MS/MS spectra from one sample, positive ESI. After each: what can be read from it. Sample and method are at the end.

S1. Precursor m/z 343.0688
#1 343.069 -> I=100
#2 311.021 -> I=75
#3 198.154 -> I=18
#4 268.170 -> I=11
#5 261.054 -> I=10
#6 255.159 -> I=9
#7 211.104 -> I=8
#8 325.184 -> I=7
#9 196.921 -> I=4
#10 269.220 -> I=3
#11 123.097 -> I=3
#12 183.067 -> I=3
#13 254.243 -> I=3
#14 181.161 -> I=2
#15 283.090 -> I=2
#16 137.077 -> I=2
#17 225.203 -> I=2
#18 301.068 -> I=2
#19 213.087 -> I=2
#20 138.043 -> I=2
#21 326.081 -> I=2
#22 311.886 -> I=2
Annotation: Candidate ion formulas, none certain: C13H16N2O7P+ 0.13. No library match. Elutes at 166 s.

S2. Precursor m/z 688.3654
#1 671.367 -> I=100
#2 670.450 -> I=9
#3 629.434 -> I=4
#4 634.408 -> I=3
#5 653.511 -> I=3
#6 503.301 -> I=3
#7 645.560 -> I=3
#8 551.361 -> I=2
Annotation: Candidate ion formulas, none certain: C35H55NNaO11+ 0.11. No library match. Elutes at 490 s.

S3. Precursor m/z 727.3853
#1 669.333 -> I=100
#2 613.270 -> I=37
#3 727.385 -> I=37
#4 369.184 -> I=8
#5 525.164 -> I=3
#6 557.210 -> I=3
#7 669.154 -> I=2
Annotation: No formula scored well. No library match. Elutes at 483 s.

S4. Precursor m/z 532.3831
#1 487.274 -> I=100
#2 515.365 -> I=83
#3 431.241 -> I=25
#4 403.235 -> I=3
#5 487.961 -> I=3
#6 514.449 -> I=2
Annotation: Composition C28H54NO8+; not identified further. This scan alone may not settle the call. Much of the strong signal is not assigned to this ion. Elutes at 358 s.

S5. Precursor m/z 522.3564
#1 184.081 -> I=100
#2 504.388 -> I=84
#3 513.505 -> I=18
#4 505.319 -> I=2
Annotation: Composition C26H53NO7P+; not identified further. This scan alone may not settle the call. Much of the strong signal is not assigned to this ion. Elutes at 448 s.

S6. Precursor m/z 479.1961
#1 479.196 -> I=100 <precursor>
#2 423.134 -> I=58 <C17H29O8P2+>
#3 193.063 -> I=33 <C7H14O4P+>
#4 163.052 -> I=18 <C6H12O3P+>
#5 179.047 -> I=17 <C6H12O4P+>
#6 447.171 -> I=8 <C20H33O7P2+>
#7 161.036 -> I=7 <C6H10O3P+>
#8 283.110 -> I=6 <C14H20O4P+>
#9 367.072 -> I=5 <C13H21O8P2+>
#10 245.094 -> I=4
#11 149.036 -> I=4 <C5H10O3P+>
#12 391.108 -> I=3 <C16H25O7P2+>
#13 165.068 -> I=3 <C6H14O3P+>
#14 189.031 -> I=3 <C7H10O4P+>
#15 273.030 -> I=2 <C7H15O7P2+>
#16 227.048 -> I=2
#17 369.183 -> I=2
#18 313.120 -> I=1
#19 117.011 -> I=1
Annotation: Ion formula probably C21H37O8P2+. Elutes at 369 s.

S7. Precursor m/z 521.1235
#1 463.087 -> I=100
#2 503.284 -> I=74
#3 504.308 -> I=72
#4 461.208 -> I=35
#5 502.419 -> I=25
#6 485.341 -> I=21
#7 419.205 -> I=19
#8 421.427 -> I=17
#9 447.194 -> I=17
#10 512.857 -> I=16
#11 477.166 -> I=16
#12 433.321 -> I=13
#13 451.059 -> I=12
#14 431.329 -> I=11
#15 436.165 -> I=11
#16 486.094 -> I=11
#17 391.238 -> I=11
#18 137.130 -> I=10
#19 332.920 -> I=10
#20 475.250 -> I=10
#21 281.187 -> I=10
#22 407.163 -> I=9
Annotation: Ion formula probably C31H21O8+. This scan alone may not settle the call. Elutes at 216 s.

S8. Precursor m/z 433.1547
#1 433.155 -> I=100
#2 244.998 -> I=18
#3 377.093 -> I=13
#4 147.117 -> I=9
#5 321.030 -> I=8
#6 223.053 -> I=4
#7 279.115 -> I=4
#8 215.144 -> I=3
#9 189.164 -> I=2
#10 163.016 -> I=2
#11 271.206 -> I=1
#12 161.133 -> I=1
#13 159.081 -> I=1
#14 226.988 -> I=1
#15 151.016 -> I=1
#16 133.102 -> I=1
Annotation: Neutral losses: C4H8 to 377.093. Fragments with one fitting formula: 147.117 C11H15+. Candidate ion formulas, none certain: C20H25N4O5S+ 0.23. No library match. Elutes at 449 s.

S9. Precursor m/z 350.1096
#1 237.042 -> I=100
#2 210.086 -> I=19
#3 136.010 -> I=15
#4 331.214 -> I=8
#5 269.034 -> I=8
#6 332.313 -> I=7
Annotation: No formula scored well. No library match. Elutes at 152 s.

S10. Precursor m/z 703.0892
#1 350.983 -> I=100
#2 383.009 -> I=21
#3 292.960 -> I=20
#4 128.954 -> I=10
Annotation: Candidate ion formulas, none certain: C21H29N4O19P2+ 0.28. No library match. Elutes at 163 s.

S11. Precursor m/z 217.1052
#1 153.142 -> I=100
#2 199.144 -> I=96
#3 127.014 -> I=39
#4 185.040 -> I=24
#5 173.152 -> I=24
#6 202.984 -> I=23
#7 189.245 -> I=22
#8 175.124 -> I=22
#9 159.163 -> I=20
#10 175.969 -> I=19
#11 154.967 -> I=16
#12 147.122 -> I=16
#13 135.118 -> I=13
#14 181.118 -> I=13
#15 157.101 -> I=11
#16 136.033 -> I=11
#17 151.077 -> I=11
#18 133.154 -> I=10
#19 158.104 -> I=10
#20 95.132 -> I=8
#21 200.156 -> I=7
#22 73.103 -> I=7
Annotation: Fragments with one fitting formula: 157.101 C12H13+. No formula scored well. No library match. Elutes at 155 s.

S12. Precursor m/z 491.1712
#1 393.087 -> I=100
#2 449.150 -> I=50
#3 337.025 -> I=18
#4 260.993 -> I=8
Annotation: No formula scored well. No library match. Elutes at 238 s.

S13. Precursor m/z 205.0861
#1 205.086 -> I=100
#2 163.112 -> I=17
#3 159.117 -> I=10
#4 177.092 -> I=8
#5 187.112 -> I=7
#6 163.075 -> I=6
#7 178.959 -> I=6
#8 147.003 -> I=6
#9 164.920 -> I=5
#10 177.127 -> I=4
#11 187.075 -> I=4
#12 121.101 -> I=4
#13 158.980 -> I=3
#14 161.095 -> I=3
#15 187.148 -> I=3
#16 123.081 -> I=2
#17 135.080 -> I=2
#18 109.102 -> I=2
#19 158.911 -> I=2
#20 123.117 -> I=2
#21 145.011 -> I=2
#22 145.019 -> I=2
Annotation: Ion formula probably C12H13O3+. This scan alone may not settle the call. Elutes at 61 s.

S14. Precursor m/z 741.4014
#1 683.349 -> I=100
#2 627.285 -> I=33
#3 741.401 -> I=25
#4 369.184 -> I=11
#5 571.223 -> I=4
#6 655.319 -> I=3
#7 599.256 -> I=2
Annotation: Candidate ion formulas, none certain: C33H61N2O16+ 0.09. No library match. Elutes at 510 s.

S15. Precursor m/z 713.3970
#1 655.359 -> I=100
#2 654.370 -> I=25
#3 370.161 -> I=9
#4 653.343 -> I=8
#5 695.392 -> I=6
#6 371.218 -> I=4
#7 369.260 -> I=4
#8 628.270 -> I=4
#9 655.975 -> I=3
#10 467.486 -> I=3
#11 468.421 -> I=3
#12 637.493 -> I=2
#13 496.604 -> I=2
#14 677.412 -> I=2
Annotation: Candidate ion formulas, none certain: C34H57N4O12+ 0.21. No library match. Elutes at 589 s.

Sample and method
Sample origin: Homo sapiens
Mass spectrometer: LTQ Velos ETD
Run details: clinical group: reference population (no known metabolic disease); material: cerebrospinal fluid; method: lipidomics LC-MS/MS positive mode
Dataset: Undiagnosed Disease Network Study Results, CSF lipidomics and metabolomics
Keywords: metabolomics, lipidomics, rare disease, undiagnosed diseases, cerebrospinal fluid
